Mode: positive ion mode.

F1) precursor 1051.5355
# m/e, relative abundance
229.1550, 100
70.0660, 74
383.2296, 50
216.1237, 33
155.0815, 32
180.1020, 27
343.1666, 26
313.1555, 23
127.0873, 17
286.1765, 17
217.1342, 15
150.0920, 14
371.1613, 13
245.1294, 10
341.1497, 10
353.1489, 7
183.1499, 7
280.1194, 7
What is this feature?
Ion C52H75N8O15+, likely [M+H]+ of C52H74N8O15; structure open. Class: Carboxylic acids and derivatives. tR 6.1 min.
Peak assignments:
- m/z 70.0660 C4H8N+
- m/z 127.0873 C6H11N2O+
- m/z 150.0920 C9H12NO+
- m/z 155.0815 C7H11N2O2+
- m/z 180.1020 C10H14NO2+
- m/z 183.1499 C10H19N2O+
- m/z 216.1237 C10H18NO4+
- m/z 217.1342 C13H17N2O+
- m/z 229.1550 C11H21N2O3+
- m/z 245.1294 C14H17N2O2+
- m/z 286.1765 C13H24N3O4+
- m/z 313.1555 C18H21N2O3+
- m/z 341.1497 C19H21N2O4+
- m/z 353.1489 C16H17N8O2+

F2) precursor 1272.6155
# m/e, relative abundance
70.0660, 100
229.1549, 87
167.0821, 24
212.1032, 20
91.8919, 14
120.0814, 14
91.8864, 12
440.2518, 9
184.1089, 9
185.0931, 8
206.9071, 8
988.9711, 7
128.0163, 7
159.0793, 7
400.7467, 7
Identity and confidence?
Low-mass fragments fit 167.0821 C8H11N2O2+, 120.0814 C8H10N+, 70.0660 C4H8N+. Possible markers: 70.0660 (proline immonium). tR 6.2 min.

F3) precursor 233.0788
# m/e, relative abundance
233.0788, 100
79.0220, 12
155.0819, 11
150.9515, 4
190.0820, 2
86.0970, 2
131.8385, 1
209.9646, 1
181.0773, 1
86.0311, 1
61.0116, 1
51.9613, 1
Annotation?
Low-mass fragments fit 155.0819 C7H11N2O2+, 86.0970 C5H12N+. tR 6.1 min.

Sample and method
Source: Bacteroides vulgatus
Instrument: Q Exactive
Extract: methanol-water 1:1
Strain: ATCC 8482
Time: 0 h
Treatment: chemical mixture added
Method: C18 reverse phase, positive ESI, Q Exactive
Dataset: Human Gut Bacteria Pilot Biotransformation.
Keywords: biotransformation, hamburger
